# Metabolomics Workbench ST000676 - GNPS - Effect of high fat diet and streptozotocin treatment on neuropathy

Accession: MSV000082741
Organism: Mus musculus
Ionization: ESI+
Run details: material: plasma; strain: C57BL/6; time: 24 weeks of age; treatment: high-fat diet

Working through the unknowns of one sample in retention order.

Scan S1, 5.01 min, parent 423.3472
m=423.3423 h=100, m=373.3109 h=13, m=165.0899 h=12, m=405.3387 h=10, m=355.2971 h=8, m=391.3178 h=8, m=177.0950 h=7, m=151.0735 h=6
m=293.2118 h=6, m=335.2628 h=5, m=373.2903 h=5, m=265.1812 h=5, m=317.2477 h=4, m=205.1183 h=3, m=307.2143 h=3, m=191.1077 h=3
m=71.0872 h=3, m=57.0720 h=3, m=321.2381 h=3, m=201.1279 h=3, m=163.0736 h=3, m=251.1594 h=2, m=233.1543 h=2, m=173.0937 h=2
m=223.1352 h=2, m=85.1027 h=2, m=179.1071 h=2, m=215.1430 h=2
Neutral losses: CH4O to 391.3178. Tentative formulas, best first: C26H47O4+, score 0.95. If C26H47O4+: assigned ions: 405.3387 C26H45O3+, 391.3178 C25H43O3+, 373.3109 C25H41O2+, 355.2971 C25H39O+, 293.2118 C18H29O3+, 265.1812 C16H25O3+, 215.1430 C15H19O+, 201.1279 C14H17O+, 191.1077 C12H15O2+, 179.1071 C11H15O2+, 165.0899 C10H13O2+.

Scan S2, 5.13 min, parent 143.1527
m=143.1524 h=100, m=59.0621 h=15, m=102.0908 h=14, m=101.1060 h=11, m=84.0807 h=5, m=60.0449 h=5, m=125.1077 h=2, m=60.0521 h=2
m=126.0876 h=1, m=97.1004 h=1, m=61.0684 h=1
Neutral losses: C3H6 to 101.1060. Small ions: 97.1004 C7H13+, 84.0807 C5H10N+. Commonly read as 84.0807 (lysine or pipecolate immonium), though other structures fit.

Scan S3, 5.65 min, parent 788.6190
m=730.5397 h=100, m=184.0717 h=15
Tentatively the lipid PC 36:1 (C44H86NO8P, [M+H]+).
Peaks: 184.0717 C9H12O4+•; 730.5397 C40H77NO8P+ (loss of C4H10)

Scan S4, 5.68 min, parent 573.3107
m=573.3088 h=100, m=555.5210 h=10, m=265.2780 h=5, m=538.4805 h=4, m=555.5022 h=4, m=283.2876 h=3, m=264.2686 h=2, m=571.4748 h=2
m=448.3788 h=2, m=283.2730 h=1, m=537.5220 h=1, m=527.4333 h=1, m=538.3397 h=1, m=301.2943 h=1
Tentative composition C34H47NaO4P+. This ion alone may not settle the call.

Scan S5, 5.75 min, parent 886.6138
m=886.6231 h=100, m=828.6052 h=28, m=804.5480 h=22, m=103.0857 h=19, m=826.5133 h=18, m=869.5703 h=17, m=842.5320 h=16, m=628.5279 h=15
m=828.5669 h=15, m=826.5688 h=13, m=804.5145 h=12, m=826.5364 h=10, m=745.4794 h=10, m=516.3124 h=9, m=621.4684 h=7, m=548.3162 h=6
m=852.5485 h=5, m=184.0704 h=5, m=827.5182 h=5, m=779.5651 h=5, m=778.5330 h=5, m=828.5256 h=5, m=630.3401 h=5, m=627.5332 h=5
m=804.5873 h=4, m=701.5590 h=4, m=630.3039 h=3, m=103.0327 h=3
Small ions: 103.0857 C4H11N2O+.

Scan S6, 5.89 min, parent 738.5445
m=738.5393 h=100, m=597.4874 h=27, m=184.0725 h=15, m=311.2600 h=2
C42H77NO7P+; most likely C42H76NO7P as [M+H]+. No structure assigned.
Peaks: 184.0725 C5H15NO4P+; 738.5393 precursor

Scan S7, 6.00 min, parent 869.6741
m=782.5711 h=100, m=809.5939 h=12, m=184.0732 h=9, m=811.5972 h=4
Tentative composition C49H94N2O8P+.
Peaks: 184.0732 C5H15NO4P+; 782.5711 C44H81NO8P+ (loss of C5H13N); 809.5939 C46H84NO8P+•

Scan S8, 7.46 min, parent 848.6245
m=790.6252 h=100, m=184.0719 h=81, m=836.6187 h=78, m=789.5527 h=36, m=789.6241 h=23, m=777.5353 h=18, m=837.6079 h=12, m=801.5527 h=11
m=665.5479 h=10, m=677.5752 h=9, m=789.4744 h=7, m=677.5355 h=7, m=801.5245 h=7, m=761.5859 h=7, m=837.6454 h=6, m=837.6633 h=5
Tentative composition C49H87NO8P+.
Peaks: 184.0719 C5H15NO4P+; 761.5859 C46H82O6P+ (loss of C3H5NO2); 777.5353 C44H76NO8P+•

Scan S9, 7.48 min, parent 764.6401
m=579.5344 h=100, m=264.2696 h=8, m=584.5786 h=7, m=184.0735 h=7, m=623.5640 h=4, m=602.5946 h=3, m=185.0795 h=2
Tentatively the lipid HexCer 40:2;O2 (C46H87NO8, [M+H-H2O]+). This ion alone may not settle the call.
Peaks: 264.2696 C18H34N+; 579.5344 C37H71O4+ (loss of C9H15NO3); 584.5786 C40H74NO+ (loss of C6H12O6); 623.5640 C39H75O5+ (loss of C7H11NO2)

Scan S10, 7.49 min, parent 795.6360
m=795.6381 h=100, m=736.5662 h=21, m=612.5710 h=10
C44H89N2NaO6P+; most likely C44H89N2O6P as [M+Na]+. No structure assigned. Likely class: Sphingolipids.
Peaks: 736.5662 C41H80NNaO6P+ (loss of C3H9N); 795.6381 precursor

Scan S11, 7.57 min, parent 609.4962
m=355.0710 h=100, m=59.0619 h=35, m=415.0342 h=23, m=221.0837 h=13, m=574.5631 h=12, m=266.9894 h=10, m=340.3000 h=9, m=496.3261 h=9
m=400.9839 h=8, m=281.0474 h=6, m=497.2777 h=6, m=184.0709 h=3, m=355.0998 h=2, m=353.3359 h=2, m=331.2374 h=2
Likely siloxane background ion.

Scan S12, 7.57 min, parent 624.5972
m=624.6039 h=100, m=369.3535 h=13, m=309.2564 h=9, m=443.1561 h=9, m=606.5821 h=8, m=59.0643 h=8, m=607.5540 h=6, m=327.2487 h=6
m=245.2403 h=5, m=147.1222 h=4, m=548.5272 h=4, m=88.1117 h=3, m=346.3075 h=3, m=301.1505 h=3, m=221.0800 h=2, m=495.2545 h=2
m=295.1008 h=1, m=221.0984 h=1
Neutral losses: H2O to 606.5821. Small ions: 88.1117 C5H14N+.

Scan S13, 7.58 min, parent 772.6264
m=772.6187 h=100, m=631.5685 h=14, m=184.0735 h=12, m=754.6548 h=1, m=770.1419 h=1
Tentative composition C44H87NO7P+.
Peaks: 184.0735 C5H15NO4P+; 631.5685 C41H75O4+ (loss of C3H12NO3P); 772.6187 precursor

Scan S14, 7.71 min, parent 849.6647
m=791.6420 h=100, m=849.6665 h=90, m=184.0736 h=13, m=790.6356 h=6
Tentative composition C50H91NO7P+. The selected precursor is its M+1 isotope peak.

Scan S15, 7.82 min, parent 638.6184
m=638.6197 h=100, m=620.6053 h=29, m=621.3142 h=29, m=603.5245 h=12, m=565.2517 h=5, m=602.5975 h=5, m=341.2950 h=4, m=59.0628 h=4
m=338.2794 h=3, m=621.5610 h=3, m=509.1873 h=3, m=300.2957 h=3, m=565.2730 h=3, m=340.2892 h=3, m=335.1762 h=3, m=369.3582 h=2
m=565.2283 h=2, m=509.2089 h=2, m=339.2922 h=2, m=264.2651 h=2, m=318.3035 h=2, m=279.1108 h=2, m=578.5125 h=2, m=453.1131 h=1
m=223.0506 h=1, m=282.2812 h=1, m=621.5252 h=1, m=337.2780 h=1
Neutral losses: H2O to 620.6053, 2 H2O to 602.5975.

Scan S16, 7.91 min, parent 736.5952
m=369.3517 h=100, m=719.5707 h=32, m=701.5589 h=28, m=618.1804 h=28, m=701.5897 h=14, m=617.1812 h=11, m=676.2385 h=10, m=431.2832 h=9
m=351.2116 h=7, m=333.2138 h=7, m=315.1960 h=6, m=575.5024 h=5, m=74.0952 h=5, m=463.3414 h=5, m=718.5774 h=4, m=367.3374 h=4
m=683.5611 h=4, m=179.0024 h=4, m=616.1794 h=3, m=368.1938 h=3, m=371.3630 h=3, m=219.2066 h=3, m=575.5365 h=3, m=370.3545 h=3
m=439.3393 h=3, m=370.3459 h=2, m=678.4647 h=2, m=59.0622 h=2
Tentative composition C47H78NO5+. This scan alone may not settle the call.

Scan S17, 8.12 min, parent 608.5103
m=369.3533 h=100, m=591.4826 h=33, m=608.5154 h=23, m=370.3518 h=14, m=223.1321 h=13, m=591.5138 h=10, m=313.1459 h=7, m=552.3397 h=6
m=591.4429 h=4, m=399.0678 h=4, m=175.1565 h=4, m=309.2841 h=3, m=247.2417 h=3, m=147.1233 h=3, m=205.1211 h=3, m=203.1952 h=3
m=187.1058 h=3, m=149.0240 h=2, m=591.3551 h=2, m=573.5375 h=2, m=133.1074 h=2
Tentative composition C40H66NO3+. This ion alone may not settle the call.
Peaks: 223.1321 C13H19O3+; 369.3533 C27H45+

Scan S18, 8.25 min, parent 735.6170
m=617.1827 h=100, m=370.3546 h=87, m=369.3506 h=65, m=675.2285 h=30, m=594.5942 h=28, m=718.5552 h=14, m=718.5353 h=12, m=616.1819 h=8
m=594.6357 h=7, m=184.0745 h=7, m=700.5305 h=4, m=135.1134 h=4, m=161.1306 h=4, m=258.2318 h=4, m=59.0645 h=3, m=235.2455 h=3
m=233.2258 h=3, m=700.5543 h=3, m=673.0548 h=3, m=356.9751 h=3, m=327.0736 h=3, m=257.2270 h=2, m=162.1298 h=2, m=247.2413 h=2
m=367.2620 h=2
Tentative composition C41H85NO7P+. The selected precursor is its M+1 isotope peak.

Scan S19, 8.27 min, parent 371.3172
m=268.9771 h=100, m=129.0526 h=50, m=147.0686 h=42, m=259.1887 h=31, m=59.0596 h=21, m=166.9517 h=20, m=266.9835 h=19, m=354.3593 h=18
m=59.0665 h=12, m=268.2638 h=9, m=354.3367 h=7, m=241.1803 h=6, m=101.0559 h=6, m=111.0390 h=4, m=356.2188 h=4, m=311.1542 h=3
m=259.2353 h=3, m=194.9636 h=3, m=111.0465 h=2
Tentative composition C22H43O4+. The call may need more than this one scan.
